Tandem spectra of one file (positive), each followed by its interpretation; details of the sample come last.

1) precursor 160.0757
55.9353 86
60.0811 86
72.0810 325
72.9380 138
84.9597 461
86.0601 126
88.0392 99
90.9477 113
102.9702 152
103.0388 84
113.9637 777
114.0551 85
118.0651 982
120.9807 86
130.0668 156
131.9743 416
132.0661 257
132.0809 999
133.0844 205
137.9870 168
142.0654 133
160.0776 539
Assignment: Losses from the precursor: H2O to 142.0654, CO to 132.0809, C2H2O to 118.0651. [M+H]+ of C10H9NO; best candidate, uncertain: Indole-3-acetaldehyde, O=CCc1c[nH]c2ccccc12. Retention 0.7 min.

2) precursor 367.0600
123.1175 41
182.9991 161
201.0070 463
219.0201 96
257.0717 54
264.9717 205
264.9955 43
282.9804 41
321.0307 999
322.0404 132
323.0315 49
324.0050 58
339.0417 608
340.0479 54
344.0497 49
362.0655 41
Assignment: Tentative formulas, best first: C15H15N2O7S+, score 0.24. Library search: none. Retention 2.8 min.

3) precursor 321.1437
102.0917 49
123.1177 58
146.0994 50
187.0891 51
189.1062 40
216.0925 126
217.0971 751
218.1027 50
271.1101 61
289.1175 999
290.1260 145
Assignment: Losses from the precursor: CH4O to 289.1175. By mass alone: 123.1177 C9H15+. Tentative formulas, best first: C16H21N2O5+, score 0.45. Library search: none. Retention 2.0 min.

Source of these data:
Sample origin: Homo sapiens
Acquired on: Q Exactive
Preparation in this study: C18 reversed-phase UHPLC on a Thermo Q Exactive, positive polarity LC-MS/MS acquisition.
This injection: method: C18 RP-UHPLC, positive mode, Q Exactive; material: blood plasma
Study: ONR HumanStudy
Tags: Sleep
